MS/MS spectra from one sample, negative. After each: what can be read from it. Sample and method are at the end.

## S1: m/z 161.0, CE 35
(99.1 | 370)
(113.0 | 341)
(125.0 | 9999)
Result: Ion formula probably C6H3Cl2O-. Possibly formed in the source. RT 2902 s.

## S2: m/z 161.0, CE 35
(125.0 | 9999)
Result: Ion formula probably C6H3Cl2O-. Possibly formed in the source. Confidence 0.88. RT 2882 s.

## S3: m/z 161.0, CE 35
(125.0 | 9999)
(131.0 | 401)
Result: Ion formula probably C6H3Cl2O-. Possibly formed in the source. RT 2861 s.

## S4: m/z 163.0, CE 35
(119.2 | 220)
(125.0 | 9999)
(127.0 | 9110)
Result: Likely inorganic or metal-containing ion. A better scan would help confirm this. Confidence 0.78. RT 2878 s.

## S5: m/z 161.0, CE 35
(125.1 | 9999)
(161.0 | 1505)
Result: Ion formula probably C6H3Cl2O-. Possibly formed in the source. RT 2879 s.

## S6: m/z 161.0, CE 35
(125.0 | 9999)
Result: Ion formula probably C6H3Cl2O-. Possibly formed in the source. RT 2886 s.

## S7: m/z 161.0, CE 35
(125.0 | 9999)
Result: Ion formula probably C6H3Cl2O-. Possibly formed in the source. RT 2873 s.

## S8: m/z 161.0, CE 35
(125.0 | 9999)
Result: Ion formula C6H3Cl2O-; adduct and structure open. Possibly formed in the source. RT 2909 s.

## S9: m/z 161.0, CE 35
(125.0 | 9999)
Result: Ion formula C6H3Cl2O-; adduct and structure open. Possibly formed in the source. RT 2866 s.

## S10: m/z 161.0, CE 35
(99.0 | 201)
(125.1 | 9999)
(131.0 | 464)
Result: Ion formula probably C6H3Cl2O-. Possibly formed in the source. RT 2877 s.

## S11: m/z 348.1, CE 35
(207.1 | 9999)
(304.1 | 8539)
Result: Ion formula probably C16H18N3O4S-. A better scan would help confirm this. RT 2902 s.

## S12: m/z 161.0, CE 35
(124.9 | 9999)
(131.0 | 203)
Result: Ion formula C6H3Cl2O-; adduct and structure open. Possibly formed in the source. RT 2905 s.

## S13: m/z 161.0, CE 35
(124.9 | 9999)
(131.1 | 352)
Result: Ion formula probably C6H3Cl2O-. Possibly formed in the source. RT 2865 s.

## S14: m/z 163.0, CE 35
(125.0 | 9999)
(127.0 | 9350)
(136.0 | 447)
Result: Likely inorganic or metal-containing ion. A better scan would help confirm this. Confidence 0.78. RT 2874 s.

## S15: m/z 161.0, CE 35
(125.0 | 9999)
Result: Likely inorganic or metal-containing ion. Confidence 0.65. RT 2872 s.

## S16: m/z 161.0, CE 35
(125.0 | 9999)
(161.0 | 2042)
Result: Ion formula probably C6H3Cl2O-. Possibly formed in the source. RT 2875 s.

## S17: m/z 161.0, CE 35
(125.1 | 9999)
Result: Ion formula probably C6H3Cl2O-. Possibly formed in the source. RT 2903 s.

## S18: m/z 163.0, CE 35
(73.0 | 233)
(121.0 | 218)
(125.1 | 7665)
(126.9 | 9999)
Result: Likely inorganic or metal-containing ion. A better scan would help confirm this. Confidence 0.78. RT 2872 s.

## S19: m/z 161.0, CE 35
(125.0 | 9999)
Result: Ion formula probably C6H3Cl2O-. Possibly formed in the source. RT 2884 s.

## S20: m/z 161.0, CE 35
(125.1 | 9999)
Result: Ion formula C6H3Cl2O-; adduct and structure open. Possibly formed in the source. RT 2907 s.

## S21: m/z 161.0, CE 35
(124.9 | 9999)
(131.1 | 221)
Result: Ion formula probably C6H3Cl2O-. Possibly formed in the source. RT 2894 s.

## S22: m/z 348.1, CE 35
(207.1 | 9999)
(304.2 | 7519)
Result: Tentatively Ampicillin, CC1(C)SC2C(NC(=O)C(N)c3ccccc3)C(=O)N2C1C(=O)O or a related isomer (C16H19N3O4S, [M-H]-). A better scan would help confirm this. Confidence 0.56. RT 2897 s.
Chance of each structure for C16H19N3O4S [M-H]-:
Ampicillin, CC1(C)SC2C(NC(=O)C(N)c3ccccc3)C(=O)N2C1C(=O)O, p=56%
CC1(C)SC2CN(NC(=O)Cc3ccccc3)C(=O)N2C1C(=O)O, p=6%
Penicillin T, CC1(C)SC2C(NC(=O)Cc3ccc(N)cc3)C(=O)N2C1C(=O)O, p=6%
cephradine, CC1=C(C(=O)O)N2C(=O)C(NC(=O)C(N)C3=CCC=CC3)C2SC1, p=4%
other, p=28%

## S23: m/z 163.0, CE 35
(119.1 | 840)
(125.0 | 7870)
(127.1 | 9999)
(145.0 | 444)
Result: Likely inorganic or metal-containing ion. A better scan would help confirm this. Confidence 0.78. RT 2862 s.

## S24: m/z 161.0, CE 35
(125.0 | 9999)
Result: Ion formula C6H3Cl2O-; adduct and structure open. Possibly formed in the source. RT 2870 s.

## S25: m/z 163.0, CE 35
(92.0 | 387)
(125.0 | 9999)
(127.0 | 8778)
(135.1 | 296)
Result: Likely inorganic or metal-containing ion. A better scan would help confirm this. Confidence 0.78. RT 2863 s.

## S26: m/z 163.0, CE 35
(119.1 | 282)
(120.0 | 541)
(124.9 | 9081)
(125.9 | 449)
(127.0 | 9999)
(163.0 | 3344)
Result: Likely inorganic or metal-containing ion. A better scan would help confirm this. Confidence 0.78. RT 2865 s.

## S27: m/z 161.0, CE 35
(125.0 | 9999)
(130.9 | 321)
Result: Ion formula probably C6H3Cl2O-. Possibly formed in the source. RT 2898 s.

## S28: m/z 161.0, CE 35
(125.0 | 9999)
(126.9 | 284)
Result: Ion formula probably C6H3Cl2O-. Possibly formed in the source. RT 2880 s.

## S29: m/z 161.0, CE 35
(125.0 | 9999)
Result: Ion formula C6H3Cl2O-; adduct and structure open. Possibly formed in the source. RT 2900 s.

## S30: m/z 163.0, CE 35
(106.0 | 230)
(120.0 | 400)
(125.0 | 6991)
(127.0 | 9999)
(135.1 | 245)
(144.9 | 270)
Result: Likely inorganic or metal-containing ion. A better scan would help confirm this. Confidence 0.78. RT 2876 s.

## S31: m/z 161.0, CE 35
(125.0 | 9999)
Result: Ion formula C6H3Cl2O-; adduct and structure open. Possibly formed in the source. RT 2868 s.

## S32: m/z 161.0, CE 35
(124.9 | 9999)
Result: Ion formula probably C6H3Cl2O-. Possibly formed in the source. RT 2893 s.

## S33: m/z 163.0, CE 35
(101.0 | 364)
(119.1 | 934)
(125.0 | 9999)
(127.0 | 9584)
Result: Likely inorganic or metal-containing ion. A better scan would help confirm this. Confidence 0.78. RT 2871 s.

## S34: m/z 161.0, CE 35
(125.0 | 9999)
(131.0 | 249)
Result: Ion formula probably C6H3Cl2O-. Possibly formed in the source. RT 2891 s.

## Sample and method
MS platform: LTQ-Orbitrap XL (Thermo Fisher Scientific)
Sample metadata: a blank or control run
Dataset: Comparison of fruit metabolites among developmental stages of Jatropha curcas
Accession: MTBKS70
